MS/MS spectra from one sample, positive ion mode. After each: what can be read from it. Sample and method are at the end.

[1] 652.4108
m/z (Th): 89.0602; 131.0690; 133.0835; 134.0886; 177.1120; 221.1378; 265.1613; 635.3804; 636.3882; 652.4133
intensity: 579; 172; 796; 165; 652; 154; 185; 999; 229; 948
ann: C4H9O2+ (*CCOCCO); -; -; -; C8H17O4+ (*CCOCCOCCOCCO); C10H21O5+ (*CCOCCOCCOCCOCCO); -; C28H59O15+; -; precursor
Assignment: Likely HO-PEG14-OH, OCCOCCOCCOCCOCCOCCOCCOCCOCCOCCOCCOCCOCCOCCO (C28H58O15, [M+NH4]+). A better scan would help confirm this. Confidence 0.71. RT 132 s.
Possible structures for C28H58O15 [M+NH4]+ (probability): 0.71 HO-PEG14-OH, OCCOCCOCCOCCOCCOCCOCCOCCOCCOCCOCCOCCOCCOCCO; 0.29 something else

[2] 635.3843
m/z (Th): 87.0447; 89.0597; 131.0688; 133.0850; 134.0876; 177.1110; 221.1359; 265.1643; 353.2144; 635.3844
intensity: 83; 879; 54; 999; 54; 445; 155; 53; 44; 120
ann: C4H7O2+; C4H9O2+; -; C6H13O3+; -; C8H17O4+; -; C12H25O6+; C16H33O8+; precursor
Assignment: Tentatively HO-PEG14-OH, OCCOCCOCCOCCOCCOCCOCCOCCOCCOCCOCCOCCOCCOCCO (C28H58O15, [M+H]+). Likely class: Organooxygen compounds. Confidence 0.67. RT 133 s.
Possible structures for C28H58O15 [M+H]+ (probability): 0.67 HO-PEG14-OH, OCCOCCOCCOCCOCCOCCOCCOCCOCCOCCOCCOCCOCCOCCO; 0.33 something else

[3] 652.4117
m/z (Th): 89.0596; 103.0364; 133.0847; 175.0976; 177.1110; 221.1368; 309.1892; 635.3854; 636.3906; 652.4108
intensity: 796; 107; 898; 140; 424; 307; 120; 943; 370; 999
ann: C4H9O2+ (*CCOCCO); -; C6H13O3+ (*CCOCCOCCO); -; C8H17O4+ (*CCOCCOCCOCCO); C10H21O5+ (*CCOCCOCCOCCOCCO); C14H29O7+ (*CCOCCOCCOCCOCCOCCOCCO); C28H59O15+; -; precursor
Assignment: Likely HO-PEG14-OH, OCCOCCOCCOCCOCCOCCOCCOCCOCCOCCOCCOCCOCCOCCO (C28H58O15, [M+NH4]+). Likely class: Organooxygen compounds. Confidence 0.83. RT 134 s.
Possible structures for C28H58O15 [M+NH4]+ (probability): 0.83 HO-PEG14-OH, OCCOCCOCCOCCOCCOCCOCCOCCOCCOCCOCCOCCOCCOCCO; 0.17 something else

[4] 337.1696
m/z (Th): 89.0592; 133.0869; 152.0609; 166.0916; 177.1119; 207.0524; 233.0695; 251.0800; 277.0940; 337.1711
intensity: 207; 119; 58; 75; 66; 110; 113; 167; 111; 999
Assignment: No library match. Formula: undetermined. RT 134 s.

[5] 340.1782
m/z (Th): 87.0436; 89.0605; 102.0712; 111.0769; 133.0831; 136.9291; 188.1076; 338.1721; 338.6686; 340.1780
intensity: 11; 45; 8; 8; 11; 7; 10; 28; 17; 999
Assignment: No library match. Formula: undetermined. RT 135 s.

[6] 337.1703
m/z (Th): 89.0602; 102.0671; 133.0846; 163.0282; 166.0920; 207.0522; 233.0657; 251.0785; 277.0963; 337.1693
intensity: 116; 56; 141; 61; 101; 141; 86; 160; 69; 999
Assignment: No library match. Formula: undetermined. RT 135 s.

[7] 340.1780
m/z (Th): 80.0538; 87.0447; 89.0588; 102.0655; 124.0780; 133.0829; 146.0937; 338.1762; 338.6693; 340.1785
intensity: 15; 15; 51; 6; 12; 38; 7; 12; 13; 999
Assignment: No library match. Formula: undetermined. RT 136 s.

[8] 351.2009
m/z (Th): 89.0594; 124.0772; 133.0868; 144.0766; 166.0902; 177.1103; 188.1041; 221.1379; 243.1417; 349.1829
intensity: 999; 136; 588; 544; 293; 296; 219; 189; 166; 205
ann: C4H9O2+; -; C6H13O3+; -; -; -; -; C10H21O5+; -; -
Assignment: Tentative composition C16H31O8+. A better scan would help confirm this. Confidence 0.70. RT 138 s.
Possible structures for C16H30O8 [M+H]+ (probability): 0.06 OCCOCCOCCOCC#CCOCCOCCOCCO; 0.04 C#COCCOCCOCCOCCOCCOCCOCCO; 0.90 something else

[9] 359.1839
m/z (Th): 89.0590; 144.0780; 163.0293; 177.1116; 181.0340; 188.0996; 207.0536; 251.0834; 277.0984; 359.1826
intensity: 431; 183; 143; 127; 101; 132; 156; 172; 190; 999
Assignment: Tentatively CCCCCCOCCOCCOCCOCCOP(=O)(O)O (C14H31O8P, [M+H]+). RT 138 s.

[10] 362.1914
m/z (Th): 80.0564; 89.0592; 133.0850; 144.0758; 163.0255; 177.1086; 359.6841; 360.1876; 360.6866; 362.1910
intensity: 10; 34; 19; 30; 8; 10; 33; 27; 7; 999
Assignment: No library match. Formula: undetermined. RT 138 s.

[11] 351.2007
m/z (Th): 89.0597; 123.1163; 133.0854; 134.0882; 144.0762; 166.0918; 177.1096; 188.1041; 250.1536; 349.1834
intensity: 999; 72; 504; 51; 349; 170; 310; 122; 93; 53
ann: C4H9O2+; C9H15+; C6H13O3+; -; -; -; -; -; -; -
Assignment: Tentative composition C16H31O8+. A better scan would help confirm this. Confidence 0.70. RT 138 s.
Possible structures for C16H30O8 [M+H]+ (probability): 0.06 OCCOCCOCCOCC#CCOCCOCCOCCO; 0.04 C#COCCOCCOCCOCCOCCOCCOCCO; 0.90 something else

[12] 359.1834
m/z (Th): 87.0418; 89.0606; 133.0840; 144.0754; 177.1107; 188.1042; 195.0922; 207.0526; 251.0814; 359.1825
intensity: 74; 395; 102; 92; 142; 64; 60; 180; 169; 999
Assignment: Tentative composition C21H27O5+. A better scan would help confirm this. RT 139 s.

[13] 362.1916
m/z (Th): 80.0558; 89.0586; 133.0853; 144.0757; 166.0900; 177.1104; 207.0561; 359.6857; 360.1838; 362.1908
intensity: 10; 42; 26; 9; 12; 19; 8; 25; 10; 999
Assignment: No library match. Formula: undetermined. RT 139 s.

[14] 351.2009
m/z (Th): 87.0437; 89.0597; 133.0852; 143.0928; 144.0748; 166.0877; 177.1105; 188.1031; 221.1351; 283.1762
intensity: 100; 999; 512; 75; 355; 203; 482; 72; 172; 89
ann: C4H7O2+; C4H9O2+; C6H13O3+; -; -; -; -; -; -; C12H27O7+
Assignment: Tentative composition C16H31O8+. A better scan would help confirm this. Confidence 0.70. RT 139 s.
Possible structures for C16H30O8 [M+H]+ (probability): 0.06 OCCOCCOCCOCC#CCOCCOCCOCCO; 0.04 C#COCCOCCOCCOCCOCCOCCOCCO; 0.90 something else

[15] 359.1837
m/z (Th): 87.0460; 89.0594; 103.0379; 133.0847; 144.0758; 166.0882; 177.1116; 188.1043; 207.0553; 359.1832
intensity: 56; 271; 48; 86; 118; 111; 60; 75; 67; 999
ann: -; -; C4H7O3+; -; -; -; -; -; -; -
Assignment: Tentative composition C21H27O5+. A better scan would help confirm this. Confidence 0.86. RT 140 s.

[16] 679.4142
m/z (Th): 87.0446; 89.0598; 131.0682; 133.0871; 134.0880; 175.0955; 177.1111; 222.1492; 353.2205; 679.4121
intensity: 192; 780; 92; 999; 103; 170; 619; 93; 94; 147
ann: C4H7O2+; C4H9O2+; -; -; -; C8H15O4+; C8H17O4+; -; -; precursor
Assignment: Tentative composition C30H63O16+. A better scan would help confirm this. Confidence 0.73. RT 140 s.

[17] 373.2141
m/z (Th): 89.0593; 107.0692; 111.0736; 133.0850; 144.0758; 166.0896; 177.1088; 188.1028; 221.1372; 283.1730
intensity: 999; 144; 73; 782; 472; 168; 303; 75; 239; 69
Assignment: Reads as magnesium adduct ion (MgC11H33N4O8+). Confidence 0.58. RT 142 s.

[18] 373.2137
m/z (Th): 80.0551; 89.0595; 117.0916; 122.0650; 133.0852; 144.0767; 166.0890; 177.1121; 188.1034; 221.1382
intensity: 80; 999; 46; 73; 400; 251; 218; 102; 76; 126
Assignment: Reads as magnesium adduct ion (MgC11H33N4O8+). Confidence 0.58. RT 143 s.

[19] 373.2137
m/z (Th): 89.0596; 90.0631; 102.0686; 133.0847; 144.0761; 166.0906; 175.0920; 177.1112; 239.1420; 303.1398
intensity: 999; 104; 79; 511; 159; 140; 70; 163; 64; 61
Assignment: Reads as magnesium adduct ion (MgC11H33N4O8+). Confidence 0.58. RT 144 s.

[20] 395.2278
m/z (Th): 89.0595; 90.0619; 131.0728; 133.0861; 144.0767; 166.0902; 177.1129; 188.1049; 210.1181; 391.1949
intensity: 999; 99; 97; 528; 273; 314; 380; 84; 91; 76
ann: C4H9O2+; -; -; C6H13O3+; -; -; C8H17O4+; -; -; -
Assignment: Tentative composition C18H35O9+. A better scan would help confirm this. Confidence 0.74. RT 145 s.

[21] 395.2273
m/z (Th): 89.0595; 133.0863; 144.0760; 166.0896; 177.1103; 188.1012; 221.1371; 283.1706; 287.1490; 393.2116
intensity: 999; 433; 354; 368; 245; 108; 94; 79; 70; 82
ann: C4H9O2+; C6H13O3+; -; -; -; -; C10H21O5+; -; -; -
Assignment: Tentative composition C18H35O9+. A better scan would help confirm this. Confidence 0.74. RT 145 s.

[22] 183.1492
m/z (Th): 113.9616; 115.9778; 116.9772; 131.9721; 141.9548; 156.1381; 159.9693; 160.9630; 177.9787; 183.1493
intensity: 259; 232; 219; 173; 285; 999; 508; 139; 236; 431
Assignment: C10H19N2O+; most likely C10H18N2O as [M+H]+. No structure assigned. Some main peaks are unassigned, so the spectrum may be mixed. RT 146 s.

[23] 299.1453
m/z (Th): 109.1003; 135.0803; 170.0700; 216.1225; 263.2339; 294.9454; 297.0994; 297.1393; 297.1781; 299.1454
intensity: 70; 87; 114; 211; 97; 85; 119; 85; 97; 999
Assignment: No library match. Formula: undetermined. RT 154 s.

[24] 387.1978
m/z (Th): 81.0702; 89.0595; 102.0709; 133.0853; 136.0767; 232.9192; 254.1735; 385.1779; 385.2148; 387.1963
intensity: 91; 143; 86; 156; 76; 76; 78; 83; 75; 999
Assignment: Tentative composition C17H32NaO8+. This ion alone may not settle the call. RT 157 s.

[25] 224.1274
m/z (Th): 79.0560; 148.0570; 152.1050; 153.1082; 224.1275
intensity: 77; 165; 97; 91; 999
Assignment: Tentative composition C12H18NO3+. A better scan would help confirm this. RT 162 s.

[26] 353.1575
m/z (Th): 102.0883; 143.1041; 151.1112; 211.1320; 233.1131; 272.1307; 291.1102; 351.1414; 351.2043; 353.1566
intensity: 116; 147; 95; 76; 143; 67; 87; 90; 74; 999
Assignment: Tentative composition C16H26NaO7+. A better scan would help confirm this. RT 170 s.

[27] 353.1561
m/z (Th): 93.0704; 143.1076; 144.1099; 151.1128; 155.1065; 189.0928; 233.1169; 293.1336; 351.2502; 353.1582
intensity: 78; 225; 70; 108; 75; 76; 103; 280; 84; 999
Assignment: Tentative composition C16H26NaO7+. A better scan would help confirm this. RT 171 s.

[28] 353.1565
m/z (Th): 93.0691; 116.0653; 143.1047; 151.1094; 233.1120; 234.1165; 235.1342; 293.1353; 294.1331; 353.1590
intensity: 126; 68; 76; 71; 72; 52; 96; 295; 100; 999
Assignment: Tentative composition C16H26NaO7+. RT 172 s.

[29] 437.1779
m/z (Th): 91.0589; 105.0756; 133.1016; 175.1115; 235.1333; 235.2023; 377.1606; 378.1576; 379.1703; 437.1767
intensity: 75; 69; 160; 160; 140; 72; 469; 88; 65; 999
ann: -; -; C10H13+; C12H15O+; C14H19O3+; -; C20H25O7+; -; C18H28NaO7+; precursor
Assignment: Tentative composition C20H30NaO9+. Confidence 0.55. RT 172 s.

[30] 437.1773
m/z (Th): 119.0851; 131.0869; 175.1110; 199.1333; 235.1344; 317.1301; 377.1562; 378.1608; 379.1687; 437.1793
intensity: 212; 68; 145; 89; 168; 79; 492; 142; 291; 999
ann: C9H11+; -; C12H15O+; C11H19O3+; -; -; C18H26NaO7+; -; -; precursor
Assignment: Tentative composition C20H30NaO9+. A better scan would help confirm this. Confidence 0.87. RT 175 s.

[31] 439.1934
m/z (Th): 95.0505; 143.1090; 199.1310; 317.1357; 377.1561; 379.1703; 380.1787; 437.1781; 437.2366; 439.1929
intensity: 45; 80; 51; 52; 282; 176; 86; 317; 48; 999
ann: -; -; C9H20NaO3+; C16H22NaO5+; C18H26NaO7+; C18H28NaO7+; C18H29NaO7+•; -; -; precursor
Assignment: Tentative composition C20H32NaO9+. Confidence 0.78. RT 176 s.

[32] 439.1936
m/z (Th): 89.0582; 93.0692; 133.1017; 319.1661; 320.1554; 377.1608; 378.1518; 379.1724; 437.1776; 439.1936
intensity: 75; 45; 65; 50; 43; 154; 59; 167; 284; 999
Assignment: Tentative composition C20H32NaO9+. A better scan would help confirm this. RT 177 s.

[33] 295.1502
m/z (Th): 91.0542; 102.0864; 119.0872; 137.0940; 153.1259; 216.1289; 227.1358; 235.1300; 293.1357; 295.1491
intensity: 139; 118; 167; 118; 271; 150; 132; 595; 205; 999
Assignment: Tentative composition C14H24NaO5+. A better scan would help confirm this. RT 179 s.

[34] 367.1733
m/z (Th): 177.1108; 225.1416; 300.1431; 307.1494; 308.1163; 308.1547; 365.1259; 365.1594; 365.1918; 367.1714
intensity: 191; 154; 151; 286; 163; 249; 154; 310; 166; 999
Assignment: Tentative composition C17H28NaO7+. A better scan would help confirm this. RT 180 s.

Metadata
Species: Homo sapiens
MS platform: maXis
Study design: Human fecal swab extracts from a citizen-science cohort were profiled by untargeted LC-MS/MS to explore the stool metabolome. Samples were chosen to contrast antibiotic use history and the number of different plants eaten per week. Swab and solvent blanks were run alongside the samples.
Extract: 90% ethanol
Material: feces (swab extract)
Title: AMG 500 09202016
